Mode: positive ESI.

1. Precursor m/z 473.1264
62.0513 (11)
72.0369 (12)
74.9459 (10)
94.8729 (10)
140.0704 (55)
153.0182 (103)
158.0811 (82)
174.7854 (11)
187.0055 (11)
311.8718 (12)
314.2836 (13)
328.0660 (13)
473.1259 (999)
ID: Low-mass fragments fit 158.0811 C7H12NO3+, 140.0704 C7H10NO2+. tR 56 s.

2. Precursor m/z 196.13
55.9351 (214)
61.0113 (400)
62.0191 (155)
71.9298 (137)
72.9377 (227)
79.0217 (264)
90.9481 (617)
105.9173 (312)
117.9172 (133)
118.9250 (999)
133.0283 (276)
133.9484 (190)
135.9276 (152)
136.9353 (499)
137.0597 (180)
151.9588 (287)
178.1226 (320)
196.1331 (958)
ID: Unknown. tR 62 s.

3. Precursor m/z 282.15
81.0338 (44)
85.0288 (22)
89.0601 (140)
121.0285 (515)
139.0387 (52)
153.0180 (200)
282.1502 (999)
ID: Low-mass fragments fit 89.0601 C4H9O2+, 81.0338 C5H5O+. Commonly read as 89.0601 (polyethylene glycol unit), though other structures fit. tR 78 s.

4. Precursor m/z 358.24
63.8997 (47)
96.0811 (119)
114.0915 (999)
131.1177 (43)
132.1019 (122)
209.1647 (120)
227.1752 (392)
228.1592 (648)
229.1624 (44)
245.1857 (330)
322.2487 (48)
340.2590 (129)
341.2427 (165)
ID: Low-mass fragments fit 132.1019 C6H14NO2+, 114.0915 C6H12NO+, 96.0811 C6H10N+. tR 85 s.

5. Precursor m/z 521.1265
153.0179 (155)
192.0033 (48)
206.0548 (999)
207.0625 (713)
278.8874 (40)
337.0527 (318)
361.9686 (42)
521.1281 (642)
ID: No annotation. tR 78 s.

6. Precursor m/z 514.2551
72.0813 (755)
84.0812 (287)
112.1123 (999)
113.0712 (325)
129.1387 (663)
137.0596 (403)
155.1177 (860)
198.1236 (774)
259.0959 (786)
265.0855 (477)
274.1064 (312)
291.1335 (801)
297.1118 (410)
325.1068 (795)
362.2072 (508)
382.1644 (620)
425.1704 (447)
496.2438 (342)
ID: Low-mass fragments fit 129.1387 C7H17N2+, 113.0712 C5H9N2O+, 112.1123 C7H14N+, 84.0812 C5H10N+, 72.0813 C4H10N+. Commonly read as 84.0812 (lysine or pipecolate immonium), though other structures fit. tR 88 s.

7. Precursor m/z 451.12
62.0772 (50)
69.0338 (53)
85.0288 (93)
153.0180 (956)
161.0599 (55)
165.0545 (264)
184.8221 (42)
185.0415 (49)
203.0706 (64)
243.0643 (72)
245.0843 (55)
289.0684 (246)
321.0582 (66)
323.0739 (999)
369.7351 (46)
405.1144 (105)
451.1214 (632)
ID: Low-mass fragments fit 85.0288 C4H5O2+, 69.0338 C4H5O+. tR 89 s.

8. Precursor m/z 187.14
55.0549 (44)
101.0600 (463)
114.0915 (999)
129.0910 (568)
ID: Unassigned. tR 65 s.

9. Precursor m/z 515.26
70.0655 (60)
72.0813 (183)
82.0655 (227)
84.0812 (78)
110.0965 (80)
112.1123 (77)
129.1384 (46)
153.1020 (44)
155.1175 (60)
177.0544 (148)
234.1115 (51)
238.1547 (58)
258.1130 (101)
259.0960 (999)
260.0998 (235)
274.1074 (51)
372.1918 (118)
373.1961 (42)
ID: Ion formula probably C27H36N3O7+. What was isolated is the M+1 isotope of that ion. tR 96 s.

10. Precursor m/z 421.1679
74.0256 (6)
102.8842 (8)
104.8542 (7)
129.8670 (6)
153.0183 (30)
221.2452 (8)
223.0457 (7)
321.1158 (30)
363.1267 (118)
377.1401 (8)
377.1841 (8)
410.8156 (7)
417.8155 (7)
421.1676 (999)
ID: Not annotated. tR 63 s.

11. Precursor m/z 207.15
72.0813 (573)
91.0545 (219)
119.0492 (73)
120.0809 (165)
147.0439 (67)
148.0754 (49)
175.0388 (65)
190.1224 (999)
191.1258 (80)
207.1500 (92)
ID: Low-mass fragments fit 120.0809 C8H10N+, 91.0545 C7H7+, 72.0813 C4H10N+. Commonly read as 120.0809 (phenylalanine immonium), 91.0545 (benzyl or tropylium), though other structures fit. tR 78 s.

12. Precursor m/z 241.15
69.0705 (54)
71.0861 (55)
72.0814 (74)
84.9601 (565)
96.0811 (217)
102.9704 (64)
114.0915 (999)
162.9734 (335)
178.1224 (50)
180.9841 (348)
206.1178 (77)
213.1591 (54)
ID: Low-mass fragments fit 96.0811 C6H10N+, 72.0814 C4H10N+. tR 74 s.

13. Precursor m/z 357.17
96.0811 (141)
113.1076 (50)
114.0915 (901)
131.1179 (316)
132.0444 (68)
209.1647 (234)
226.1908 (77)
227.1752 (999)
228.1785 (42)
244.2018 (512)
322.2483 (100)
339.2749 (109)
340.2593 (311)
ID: Low-mass fragments fit 131.1179 C6H15N2O+, 114.0915 C6H12NO+, 113.1076 C6H13N2+, 96.0811 C6H10N+. tR 70 s.

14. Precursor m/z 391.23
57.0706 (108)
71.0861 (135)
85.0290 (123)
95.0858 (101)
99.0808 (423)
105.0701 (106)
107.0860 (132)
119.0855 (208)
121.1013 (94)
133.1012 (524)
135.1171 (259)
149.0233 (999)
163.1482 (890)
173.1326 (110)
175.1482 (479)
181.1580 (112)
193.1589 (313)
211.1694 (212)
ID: Low-mass fragments fit 173.1326 C13H17+, 163.1482 C12H19+, 119.0855 C9H11+, 107.0860 C8H11+, 105.0701 C8H9+, 99.0808 C6H11O+, 95.0858 C7H11+, 85.0290 C4H5O2+, 71.0861 C5H11+. tR 83 s.

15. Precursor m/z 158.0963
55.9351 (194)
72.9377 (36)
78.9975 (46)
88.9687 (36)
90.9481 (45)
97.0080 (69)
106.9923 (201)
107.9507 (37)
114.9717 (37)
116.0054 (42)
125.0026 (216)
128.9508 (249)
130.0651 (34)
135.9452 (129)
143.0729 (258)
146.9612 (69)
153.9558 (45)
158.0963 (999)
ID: Low-mass fragments fit 130.0651 C9H8N+. tR 95 s.

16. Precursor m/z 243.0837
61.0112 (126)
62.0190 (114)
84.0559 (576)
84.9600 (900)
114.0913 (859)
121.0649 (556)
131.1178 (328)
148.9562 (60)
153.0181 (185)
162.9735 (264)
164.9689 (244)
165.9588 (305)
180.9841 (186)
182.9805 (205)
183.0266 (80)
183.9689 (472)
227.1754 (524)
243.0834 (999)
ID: Low-mass fragments fit 84.0559 C3H6N3+. tR 52 s.

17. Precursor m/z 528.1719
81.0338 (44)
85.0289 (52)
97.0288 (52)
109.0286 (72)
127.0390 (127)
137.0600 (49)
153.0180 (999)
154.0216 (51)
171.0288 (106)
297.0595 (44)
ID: Low-mass fragments fit 127.0390 C6H7O3+, 109.0286 C6H5O2+, 97.0288 C5H5O2+, 85.0289 C4H5O2+. tR 93 s.

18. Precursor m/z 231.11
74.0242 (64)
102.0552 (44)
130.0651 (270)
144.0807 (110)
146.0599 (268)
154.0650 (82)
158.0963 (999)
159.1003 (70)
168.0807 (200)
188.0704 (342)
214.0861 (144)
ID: Low-mass fragments fit 74.0242 C2H4NO2+. tR 100 s.

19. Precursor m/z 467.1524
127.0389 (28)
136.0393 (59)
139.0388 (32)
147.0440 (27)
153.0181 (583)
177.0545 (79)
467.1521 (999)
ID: Low-mass fragments fit 139.0388 C7H7O3+. tR 92 s.

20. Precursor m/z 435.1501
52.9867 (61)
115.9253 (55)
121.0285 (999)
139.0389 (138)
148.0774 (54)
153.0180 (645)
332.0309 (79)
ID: Low-mass fragments fit 139.0389 C7H7O3+. tR 66 s.

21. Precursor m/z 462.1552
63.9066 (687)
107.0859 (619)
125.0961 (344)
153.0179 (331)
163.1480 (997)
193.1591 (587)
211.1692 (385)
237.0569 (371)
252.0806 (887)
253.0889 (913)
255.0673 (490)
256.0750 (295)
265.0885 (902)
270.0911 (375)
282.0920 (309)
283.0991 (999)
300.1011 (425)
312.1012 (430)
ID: Low-mass fragments fit 163.1480 C12H19+, 125.0961 C8H13O+, 107.0859 C8H11+. tR 84 s.

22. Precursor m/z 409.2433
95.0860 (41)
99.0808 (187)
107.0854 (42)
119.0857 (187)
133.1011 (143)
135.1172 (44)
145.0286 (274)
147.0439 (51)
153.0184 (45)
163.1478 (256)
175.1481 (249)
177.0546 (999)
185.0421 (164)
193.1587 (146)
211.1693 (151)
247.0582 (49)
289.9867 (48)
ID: Low-mass fragments fit 163.1478 C12H19+, 119.0857 C9H11+, 99.0808 C6H11O+. tR 91 s.

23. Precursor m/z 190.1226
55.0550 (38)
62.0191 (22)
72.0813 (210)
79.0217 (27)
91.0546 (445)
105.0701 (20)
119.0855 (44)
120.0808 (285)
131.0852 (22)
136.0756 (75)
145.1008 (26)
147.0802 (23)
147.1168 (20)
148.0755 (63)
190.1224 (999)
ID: Low-mass fragments fit 145.1008 C11H13+, 136.0756 C8H10NO+, 131.0852 C10H11+, 120.0808 C8H10N+, 119.0855 C9H11+, 91.0546 C7H7+, 72.0813 C4H10N+. Commonly read as 136.0756 (tyrosine immonium), 120.0808 (phenylalanine immonium), 91.0546 (benzyl or tropylium), though other structures fit. tR 79 s.

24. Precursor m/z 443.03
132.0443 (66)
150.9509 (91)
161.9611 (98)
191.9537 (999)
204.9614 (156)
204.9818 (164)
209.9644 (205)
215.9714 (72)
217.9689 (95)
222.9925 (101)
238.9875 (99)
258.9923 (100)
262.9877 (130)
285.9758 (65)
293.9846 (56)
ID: Reads as inorganic or metal-containing ion. tR 68 s.

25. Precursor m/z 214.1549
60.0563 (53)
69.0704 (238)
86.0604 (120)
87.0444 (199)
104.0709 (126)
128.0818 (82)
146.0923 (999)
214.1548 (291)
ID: Low-mass fragments fit 146.0923 C5H12N3O2+, 128.0818 C5H10N3O+, 104.0709 C4H10NO2+, 87.0444 C4H7O2+, 86.0604 C4H8NO+, 69.0704 C5H9+. tR 92 s.

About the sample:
Organism or sample type: Euphorbiaceae
Acquired on: Q-Exactive Plus
Preparation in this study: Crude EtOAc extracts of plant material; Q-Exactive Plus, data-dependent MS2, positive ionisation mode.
Material: plant crude extract
Method: Q-Exactive Plus, ddMS2, positive mode
Setting: New Caledonia
Extract: ethyl acetate
Title: New Caledonian Euphorbiaceae part1
Keywords: euphorbiaceae, new-caledonia
Accession: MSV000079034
